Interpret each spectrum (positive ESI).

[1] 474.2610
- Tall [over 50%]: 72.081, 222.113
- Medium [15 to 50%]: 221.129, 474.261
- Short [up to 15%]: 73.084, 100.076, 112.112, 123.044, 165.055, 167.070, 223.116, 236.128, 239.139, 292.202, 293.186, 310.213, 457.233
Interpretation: Likely Di-dihydrocaffeoyl spermidine, O=C(CCc1ccc(O)c(O)c1)NCCCCNCCCNC(=O)CCc1ccc(O)c(O)c1 (C25H35N3O6, [M+H]+). Likely class: Phenols. RT = 2.2 min.
Ranked candidates for C25H35N3O6 [M+H]+: 0.79 Di-dihydrocaffeoyl spermidine, O=C(CCc1ccc(O)c(O)c1)NCCCCNCCCNC(=O)CCc1ccc(O)c(O)c1; 0.06 NCCCCN(CCCNC(=O)CCc1ccc(O)c(O)c1)C(=O)CCc1ccc(O)c(O)c1; 0.03 NCCCNCCCCN(C(=O)CCc1ccc(O)c(O)c1)C(=O)CCc1ccc(O)c(O)c1; 0.03 NCCCN(CCCCNC(=O)CCc1ccc(O)c(O)c1)C(=O)CCc1ccc(O)c(O)c1; 0.09 something else
Peaks: 474.261 = C25H36N3O6+ (precursor); 310.213 = C16H28N3O3+ (C9H8O3 lost); 293.186 = C16H25N2O3+ (C9H11NO3 lost); 292.202 = C16H26N3O2+ (C9H10O4 lost); 236.128 = C13H18NO3+ from *CCCCNC(=O)CCc1ccc(O)c(O)c1; 222.113 = C12H16NO3+ from *CCCNC(=O)CCc1ccc(O)c(O)c1; 221.129 = C12H17N2O2+; 165.055 = C9H9O3+ from *C(=O)CCc1ccc(O)c(O)c1; 123.044 = C7H7O2+ from *Cc1ccc(O)c(O)c1; 112.112 = C7H14N+; 72.081 = C4H10N+

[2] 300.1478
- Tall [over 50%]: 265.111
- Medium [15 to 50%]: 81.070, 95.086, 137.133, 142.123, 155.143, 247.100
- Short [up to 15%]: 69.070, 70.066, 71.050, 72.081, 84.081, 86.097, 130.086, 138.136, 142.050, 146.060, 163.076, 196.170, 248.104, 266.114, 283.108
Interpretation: Best ion formula, uncertain: C11H26NO6S+. A better scan would help confirm this. RT = 2.2 min.
Peaks: 265.111 = C11H21O5S+ (H2O + NH3 lost); 247.100 = C11H19O4S+ (2 H2O + NH3 lost); 163.076 = C10H11O2+ (CH15NO4S lost); 155.143 = C10H19O+ (CH7NO5S lost); 137.133 = C10H17+ (CH9NO6S lost); 95.086 = C7H11+; 81.070 = C6H9+; 71.050 = C4H7O+

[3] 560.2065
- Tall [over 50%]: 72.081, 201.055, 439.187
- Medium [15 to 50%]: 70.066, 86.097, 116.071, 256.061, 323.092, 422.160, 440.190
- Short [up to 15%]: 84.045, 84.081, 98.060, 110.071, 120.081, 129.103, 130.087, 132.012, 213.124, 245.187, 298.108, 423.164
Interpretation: Fragments with one fitting formula: 130.087 C6H12NO2+, 129.103 C6H13N2O+, 120.081 C8H10N+, 116.071 C5H10NO2+, 110.071 C5H8N3+, 98.060 C5H8NO+, 86.097 C5H12N+, 84.081 C5H10N+, 84.045 C4H6NO+, 72.081 C4H10N+, 70.066 C4H8N+. Possible markers: 86.097 (leucine or isoleucine immonium), 70.066 (proline immonium). Formula candidates: C27H34N3O8S+ 0.28. RT = 2.2 min

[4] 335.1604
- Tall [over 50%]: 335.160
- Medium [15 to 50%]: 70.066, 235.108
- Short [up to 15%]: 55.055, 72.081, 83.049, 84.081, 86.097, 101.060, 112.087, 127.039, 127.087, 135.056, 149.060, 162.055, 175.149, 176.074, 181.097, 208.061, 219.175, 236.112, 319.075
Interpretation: Best ion formula, uncertain: C17H23N2O5+. This spectrum alone may not be enough to confirm it. RT = 2.2 min.
Peaks: 335.160 = C17H23N2O5+ (precursor); 235.108 = C12H15N2O3+ (C5H8O2 lost); 219.175 = C15H23O+ (C2N2O4 lost); 208.061 = C10H10NO4+ (C7H13NO lost); 181.097 = C9H13N2O2+ (C8H10O3 lost); 175.149 = C13H19+ (C4H4N2O5 lost); 162.055 = C9H8NO2+ (C8H15NO3 lost); 149.060 = C9H9O2+ (C8H14N2O3 lost); 135.056 = C7H7N2O+; 127.087 = C6H11N2O+; 127.039 = C6H7O3+; 101.060 = C5H9O2+; 86.097 = C5H12N+; 84.081 = C5H10N+; 83.049 = C5H7O+; 72.081 = C4H10N+; 70.066 = C4H8N+; 55.055 = C4H7+

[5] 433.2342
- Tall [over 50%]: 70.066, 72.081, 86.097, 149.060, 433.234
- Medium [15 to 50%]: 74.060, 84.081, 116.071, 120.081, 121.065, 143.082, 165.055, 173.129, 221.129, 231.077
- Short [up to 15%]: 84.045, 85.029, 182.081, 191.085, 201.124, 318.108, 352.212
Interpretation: The ion is C23H33N2O6+. A better scan would help confirm this. RT = 2.2 min.
Peaks: 433.234 = C23H33N2O6+ (precursor); 352.212 = C19H30NO5+ (C4H3NO lost); 231.077 = C12H11N2O3+; 221.129 = C12H17N2O2+; 201.124 = C9H17N2O3+; 191.085 = C15H11+; 182.081 = C9H12NO3+; 173.129 = C8H17N2O2+; 165.055 = C9H9O3+; 149.060 = C9H9O2+; 143.082 = C6H11N2O2+; 121.065 = C8H9O+; 120.081 = C8H10N+; 116.071 = C5H10NO2+; 86.097 = C5H12N+; 85.029 = C4H5O2+; 84.081 = C5H10N+; 84.045 = C4H6NO+; 74.060 = C3H8NO+; 72.081 = C4H10N+; 70.066 = C4H8N+

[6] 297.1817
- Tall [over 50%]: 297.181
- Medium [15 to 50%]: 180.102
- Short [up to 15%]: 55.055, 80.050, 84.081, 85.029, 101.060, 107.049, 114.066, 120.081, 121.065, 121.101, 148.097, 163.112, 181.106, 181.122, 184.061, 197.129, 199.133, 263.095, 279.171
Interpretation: Formula candidates: C15H25N2O4+ 0.78. If right, neutral C15H24N2O4, [M+H]+. If C15H25N2O4+: peaks explained: 181.122 C11H17O2+, 180.102 C10H14NO2+, 101.060 C5H9O2+, 80.050 C5H6N+. RT = 2.2 min

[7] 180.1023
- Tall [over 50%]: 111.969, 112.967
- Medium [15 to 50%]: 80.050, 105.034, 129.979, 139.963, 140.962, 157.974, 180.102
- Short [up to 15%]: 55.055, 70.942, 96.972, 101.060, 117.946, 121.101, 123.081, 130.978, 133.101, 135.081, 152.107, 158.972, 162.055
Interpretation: C10H14NO2+; most likely C10H13NO2 as [M+H]+. No structure assigned. Some main peaks are unassigned, so the spectrum may be mixed. RT = 2.2 min

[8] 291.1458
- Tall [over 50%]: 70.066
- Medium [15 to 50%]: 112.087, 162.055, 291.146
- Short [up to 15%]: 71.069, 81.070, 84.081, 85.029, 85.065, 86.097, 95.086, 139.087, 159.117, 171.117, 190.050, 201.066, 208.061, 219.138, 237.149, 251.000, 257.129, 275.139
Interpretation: Fragments with one fitting formula: 139.087 C7H11N2O+, 112.087 C5H10N3+, 85.029 C4H5O2+, 70.066 C4H8N+. Possible markers: 70.066 (proline immonium). Formula candidates: C14H19N4O3+ 0.26. RT = 2.2 min

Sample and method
Sample origin: Mus musculus
Mass spectrometer: Q Exactive
Material: feces
Method: C18 positive mode DDA Q Exactive
Title: Maternal Infant Mouse Antibiotics
Tags: antibiotics, milk
Repository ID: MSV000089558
